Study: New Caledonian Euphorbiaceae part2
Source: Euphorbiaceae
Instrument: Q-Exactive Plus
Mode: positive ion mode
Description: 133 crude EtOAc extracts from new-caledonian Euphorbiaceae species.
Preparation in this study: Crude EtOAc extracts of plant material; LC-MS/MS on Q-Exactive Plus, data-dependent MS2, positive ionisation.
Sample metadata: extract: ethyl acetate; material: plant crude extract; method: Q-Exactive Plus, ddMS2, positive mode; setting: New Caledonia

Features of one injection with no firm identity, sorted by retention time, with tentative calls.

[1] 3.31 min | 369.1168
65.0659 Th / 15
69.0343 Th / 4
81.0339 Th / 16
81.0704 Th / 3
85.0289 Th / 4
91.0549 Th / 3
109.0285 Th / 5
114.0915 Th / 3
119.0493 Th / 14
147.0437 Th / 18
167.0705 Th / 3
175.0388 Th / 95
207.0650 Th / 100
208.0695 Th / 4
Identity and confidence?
Small ions: 81.0339 C5H5O+. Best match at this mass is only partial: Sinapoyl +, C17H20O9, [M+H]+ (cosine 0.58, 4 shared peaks).

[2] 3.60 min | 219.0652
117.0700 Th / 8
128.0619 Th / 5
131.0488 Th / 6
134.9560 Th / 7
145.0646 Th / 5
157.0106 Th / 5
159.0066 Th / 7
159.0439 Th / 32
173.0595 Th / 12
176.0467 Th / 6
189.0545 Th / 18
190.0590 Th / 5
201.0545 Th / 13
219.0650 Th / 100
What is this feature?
Small ions: 145.0646 C10H9O+, 117.0700 C9H9+.

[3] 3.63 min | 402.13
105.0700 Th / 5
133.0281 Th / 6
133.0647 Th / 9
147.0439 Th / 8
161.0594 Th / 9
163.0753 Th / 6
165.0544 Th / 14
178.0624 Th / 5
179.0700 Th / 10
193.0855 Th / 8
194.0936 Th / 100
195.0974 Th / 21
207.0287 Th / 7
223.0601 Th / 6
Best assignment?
Small ions: 133.0647 C9H9O+, 105.0700 C8H9+.

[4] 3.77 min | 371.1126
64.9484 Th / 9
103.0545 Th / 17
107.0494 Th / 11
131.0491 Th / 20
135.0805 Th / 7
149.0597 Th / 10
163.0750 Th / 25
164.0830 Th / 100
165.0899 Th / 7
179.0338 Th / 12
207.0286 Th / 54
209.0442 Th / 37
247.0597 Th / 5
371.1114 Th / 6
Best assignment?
Small ions: 135.0805 C9H11O+, 131.0491 C9H7O+, 107.0494 C7H7O+, 103.0545 C8H7+.

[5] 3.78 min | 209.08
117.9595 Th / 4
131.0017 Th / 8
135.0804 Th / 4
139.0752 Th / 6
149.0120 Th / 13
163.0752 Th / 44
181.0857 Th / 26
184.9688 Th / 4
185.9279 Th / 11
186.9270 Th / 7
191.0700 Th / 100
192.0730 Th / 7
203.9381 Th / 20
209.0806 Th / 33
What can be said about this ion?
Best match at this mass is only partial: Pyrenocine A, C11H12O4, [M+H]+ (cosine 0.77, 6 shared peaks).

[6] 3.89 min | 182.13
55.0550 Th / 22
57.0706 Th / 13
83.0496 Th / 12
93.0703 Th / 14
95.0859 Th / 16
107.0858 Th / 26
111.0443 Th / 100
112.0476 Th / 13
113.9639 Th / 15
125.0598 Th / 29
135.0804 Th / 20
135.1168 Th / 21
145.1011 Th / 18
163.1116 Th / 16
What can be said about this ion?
Small ions: 135.1168 C10H15+, 135.0804 C9H11O+, 125.0598 C7H9O2+, 111.0443 C6H7O2+, 107.0858 C8H11+, 95.0859 C7H11+, 93.0703 C7H9+, 83.0496 C5H7O+.

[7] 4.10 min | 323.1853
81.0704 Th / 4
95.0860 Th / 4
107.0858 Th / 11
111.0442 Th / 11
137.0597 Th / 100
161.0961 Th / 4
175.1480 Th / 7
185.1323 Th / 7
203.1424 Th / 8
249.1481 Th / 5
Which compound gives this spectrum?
Small ions: 111.0442 C6H7O2+, 107.0858 C8H11+.

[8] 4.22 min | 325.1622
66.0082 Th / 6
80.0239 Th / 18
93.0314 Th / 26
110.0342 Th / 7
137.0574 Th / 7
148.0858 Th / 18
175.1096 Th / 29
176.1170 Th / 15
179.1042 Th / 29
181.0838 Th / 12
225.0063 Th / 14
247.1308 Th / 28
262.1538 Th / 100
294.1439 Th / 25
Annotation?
No confident match or formula.
